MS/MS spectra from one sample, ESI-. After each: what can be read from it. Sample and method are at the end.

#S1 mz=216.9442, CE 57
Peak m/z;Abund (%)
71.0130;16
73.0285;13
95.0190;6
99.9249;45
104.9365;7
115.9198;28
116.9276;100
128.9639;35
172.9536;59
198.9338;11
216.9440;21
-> Likely inorganic or metal-containing ion. Retention 1.0 min.

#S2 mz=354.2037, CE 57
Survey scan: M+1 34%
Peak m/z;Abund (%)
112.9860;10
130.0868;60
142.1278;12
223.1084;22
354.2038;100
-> Best ion formula, uncertain: C17H28N3O5-. This scan alone may not settle the call. Retention 1.0 min.
Peaks: 112.9860: C4HO4-; 130.0868: C6H12NO2-; 223.1084: C11H15N2O3-; 354.2038: C17H28N3O5- (precursor)

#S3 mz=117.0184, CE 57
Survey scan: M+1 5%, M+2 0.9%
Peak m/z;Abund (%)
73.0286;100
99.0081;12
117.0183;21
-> Likely formula C4H6O4 ([M-H]-, ion C4H5O4-). Retention 1.0 min.
Peaks: 73.0286: C3H5O2- loss of CO2; 99.0081: C4H3O3- loss of H2O; 117.0183: C4H5O4- (precursor)
Possible structures for C4H6O4 [M-H]- (probability): Succinic acid, O=C(O)CCC(=O)O: 41%; Methylmalonic acid, CC(C(=O)O)C(=O)O: 4%; none of these: 55%

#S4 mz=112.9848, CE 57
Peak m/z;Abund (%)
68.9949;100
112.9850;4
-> Likely Trifluoroacetic acid, O=C(O)C(F)(F)F (C2HF3O2, [M-H]-). Class: Carboxylic acids and derivatives. This scan alone may not settle the call. Retention 1.0 min.
Peaks: 68.9949: CF3- loss of CO2; 112.9850: C2F3O2- (precursor)
Possible structures for C2HF3O2 [M-H]- (probability): Trifluoroacetic acid, O=C(O)C(F)(F)F: 77%; none of these: 23%

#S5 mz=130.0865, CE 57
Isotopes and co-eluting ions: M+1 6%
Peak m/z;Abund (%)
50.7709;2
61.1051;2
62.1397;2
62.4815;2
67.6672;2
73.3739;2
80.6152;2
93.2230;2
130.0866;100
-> Best ion formula, uncertain: C6H12NO2-. This scan alone may not settle the call. Retention 1.0 min.

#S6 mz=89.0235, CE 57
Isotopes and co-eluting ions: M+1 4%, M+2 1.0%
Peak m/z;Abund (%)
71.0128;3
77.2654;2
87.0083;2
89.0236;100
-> Ion formula C3H5O3-; adduct and structure open. This scan alone may not settle the call. Retention 1.0 min.

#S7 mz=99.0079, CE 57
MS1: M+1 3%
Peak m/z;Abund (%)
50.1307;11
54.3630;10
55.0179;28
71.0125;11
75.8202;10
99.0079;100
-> Likely formula C4H4O3 ([M-H]-, ion C4H3O3-). This scan alone may not settle the call. Retention 1.0 min.
Peaks: 55.0179: C3H3O- loss of CO2; 71.0125: C3H3O2- loss of CO; 99.0079: C4H3O3- (precursor)
Possible structures for C4H4O3 [M-H]- (probability): Succinic anhydride, O=C1CCC(=O)O1: 34%; 2-hydroxybuta-2,3-dienoic acid, C=C=C(O)C(=O)O: 12%; 4-oxobut-3-enoic acid, O=C=CCC(=O)O: 5%; none of these: 49%

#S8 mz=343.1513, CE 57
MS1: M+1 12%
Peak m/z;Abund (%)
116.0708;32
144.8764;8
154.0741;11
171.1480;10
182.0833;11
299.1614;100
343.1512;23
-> Best ion formula, uncertain: C15H23N2O7-. Retention 1.0 min.
Peaks: 116.0708: C5H10NO2-; 171.1480: C9H19N2O-; 299.1614: C14H23N2O5- loss of CO2; 343.1512: C15H23N2O7- (precursor)

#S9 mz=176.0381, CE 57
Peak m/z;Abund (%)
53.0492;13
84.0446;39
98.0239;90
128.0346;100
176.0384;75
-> Likely N-formyl-l-methionine, CSCCC(NC=O)C(=O)O (C6H11NO3S, [M-H]-). Class: Carboxylic acids and derivatives. Retention 1.0 min.
Peaks: 84.0446: C4H6NO- loss of C2H4O2S; 98.0239: C4H4NO2- loss of C2H6OS; 128.0346: C5H6NO3- loss of CH4S; 176.0384: C6H10NO3S- (precursor)
Possible structures for C6H11NO3S [M-H]- (probability): N-formyl-l-methionine, CSCCC(NC=O)C(=O)O: 74%; none of these: 26%

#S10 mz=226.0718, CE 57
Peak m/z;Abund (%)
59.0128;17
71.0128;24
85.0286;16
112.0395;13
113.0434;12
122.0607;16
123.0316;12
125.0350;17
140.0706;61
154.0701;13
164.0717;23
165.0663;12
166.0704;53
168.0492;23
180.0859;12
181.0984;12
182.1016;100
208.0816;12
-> Best ion formula, uncertain: C10H12NO5-. Another ion of the same compound would help confirm this. The spectrum may be mixed. Retention 1.0 min.

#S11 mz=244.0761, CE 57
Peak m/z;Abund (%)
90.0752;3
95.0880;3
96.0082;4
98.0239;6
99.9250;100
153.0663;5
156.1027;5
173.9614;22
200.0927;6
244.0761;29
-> Likely formula C9H15N3O3S ([M-H]-, ion C9H14N3O3S-). Some main peaks are unassigned, so the spectrum may be mixed. The spectrum may be mixed. Retention 1.0 min.

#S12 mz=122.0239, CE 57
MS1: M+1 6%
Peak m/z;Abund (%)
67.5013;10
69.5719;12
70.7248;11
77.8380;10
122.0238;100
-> Best ion formula, uncertain: C6H4NO2-. This scan alone may not settle the call. Retention 1.1 min.

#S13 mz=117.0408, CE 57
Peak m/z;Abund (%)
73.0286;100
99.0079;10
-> Best ion formula, uncertain: C2H5N4O2-. This scan alone may not settle the call. The spectrum may be mixed. Retention 1.1 min.
Possible structures for C2H6N4O2 [M-H]- (probability): Biurea, NC(=O)NNC(N)=O: 18%; none of these: 82%

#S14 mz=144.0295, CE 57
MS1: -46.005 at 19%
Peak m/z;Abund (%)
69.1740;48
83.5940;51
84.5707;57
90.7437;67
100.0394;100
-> Ion formula C5H6NO4-; adduct and structure open. This scan alone may not settle the call. Some main peaks are unassigned, so the spectrum may be mixed. Retention 1.1 min.

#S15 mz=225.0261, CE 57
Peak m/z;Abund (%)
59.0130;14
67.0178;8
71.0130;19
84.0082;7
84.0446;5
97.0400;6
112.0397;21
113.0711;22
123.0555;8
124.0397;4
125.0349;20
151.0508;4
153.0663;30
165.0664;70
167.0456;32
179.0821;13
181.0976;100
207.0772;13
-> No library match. No confident formula. Fragments with one fitting formula: 113.0711 C5H9N2O-, 112.0397 C5H6NO2-, 97.0400 C4H5N2O-, 84.0082 C3H2NO2-, 71.0130 C3H3O2-, 59.0130 C2H3O2-. The spectrum may be mixed. Retention 1.1 min.

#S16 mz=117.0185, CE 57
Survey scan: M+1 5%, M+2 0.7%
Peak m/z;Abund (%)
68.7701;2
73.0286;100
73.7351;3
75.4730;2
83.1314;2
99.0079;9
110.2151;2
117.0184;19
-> Likely Succinic acid, O=C(O)CCC(=O)O (C4H6O4, [M-H]-). Retention 1.1 min.
Peaks: 73.0286: C3H5O2- loss of CO2; 99.0079: C4H3O3- loss of H2O; 117.0184: C4H5O4- (precursor)
Possible structures for C4H6O4 [M-H]- (probability): Succinic acid, O=C(O)CCC(=O)O: 72%; none of these: 28%

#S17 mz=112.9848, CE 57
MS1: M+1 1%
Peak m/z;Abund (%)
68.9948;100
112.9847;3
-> Likely Trifluoroacetic acid, O=C(O)C(F)(F)F (C2HF3O2, [M-H]-). This scan alone may not settle the call. Retention 1.1 min.
Peaks: 68.9948: CF3- loss of CO2; 112.9847: C2F3O2- (precursor)
Possible structures for C2HF3O2 [M-H]- (probability): Trifluoroacetic acid, O=C(O)C(F)(F)F: 76%; none of these: 24%

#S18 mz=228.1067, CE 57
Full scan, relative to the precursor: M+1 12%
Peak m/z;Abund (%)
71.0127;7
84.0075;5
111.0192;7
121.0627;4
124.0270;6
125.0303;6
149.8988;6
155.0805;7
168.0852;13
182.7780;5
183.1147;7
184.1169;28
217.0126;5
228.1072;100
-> Ion formula C10H15N2O4-; adduct and structure open. The selected precursor is its M+1 isotope peak. Retention 1.1 min.

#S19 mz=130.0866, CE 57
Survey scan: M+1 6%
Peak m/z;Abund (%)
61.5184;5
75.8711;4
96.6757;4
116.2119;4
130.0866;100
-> Best ion formula, uncertain: C6H12NO2-. This scan alone may not settle the call. Retention 1.1 min.

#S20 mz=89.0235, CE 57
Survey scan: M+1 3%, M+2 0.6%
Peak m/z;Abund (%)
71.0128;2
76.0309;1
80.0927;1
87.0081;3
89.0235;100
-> Best ion formula, uncertain: C3H5O3-. May be an in-source fragment. Retention 1.1 min.

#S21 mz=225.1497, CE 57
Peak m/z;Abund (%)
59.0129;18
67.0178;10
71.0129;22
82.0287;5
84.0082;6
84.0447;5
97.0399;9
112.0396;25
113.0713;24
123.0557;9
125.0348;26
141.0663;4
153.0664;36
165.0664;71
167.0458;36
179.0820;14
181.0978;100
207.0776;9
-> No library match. No confident formula. Fragments with one fitting formula: 71.0129 C3H3O2-, 59.0129 C2H3O2-. The spectrum may be mixed. Retention 1.1 min.

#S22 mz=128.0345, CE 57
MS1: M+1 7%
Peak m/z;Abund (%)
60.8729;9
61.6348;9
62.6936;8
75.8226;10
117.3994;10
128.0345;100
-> Best ion formula, uncertain: C5H6NO3-. This scan alone may not settle the call. Retention 1.1 min.

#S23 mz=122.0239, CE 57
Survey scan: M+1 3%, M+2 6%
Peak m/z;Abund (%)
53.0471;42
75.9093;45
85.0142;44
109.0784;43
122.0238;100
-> Best ion formula, uncertain: C6H4NO2-. This scan alone may not settle the call. Some main peaks are unassigned, so the spectrum may be mixed. Retention 1.1 min.

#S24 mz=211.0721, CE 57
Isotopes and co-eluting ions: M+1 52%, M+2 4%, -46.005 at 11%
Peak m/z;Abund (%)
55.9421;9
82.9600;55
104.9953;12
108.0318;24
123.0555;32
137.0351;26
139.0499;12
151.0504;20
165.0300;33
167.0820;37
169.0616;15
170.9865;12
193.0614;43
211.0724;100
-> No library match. No confident formula. Losses from the precursor: H2O to 193.0614, CO2 to 167.0820, C2H6O to 165.0300, C2H4O2 to 151.0504. Retention 1.1 min.

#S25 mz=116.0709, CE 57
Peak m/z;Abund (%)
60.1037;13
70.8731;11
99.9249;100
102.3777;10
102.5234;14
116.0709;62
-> Ion formula C5H10NO2-; adduct and structure open. This scan alone may not settle the call. The spectrum may be mixed. Retention 1.2 min.

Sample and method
Mass spectrometer: Thermo Q Exactive HF hybrid Orbitrap
Run details: material: bacterial growth medium; medium: Brain Heart Infusion; treatment: Piroxicam; run type: medium control; dose: 20 µM
Study: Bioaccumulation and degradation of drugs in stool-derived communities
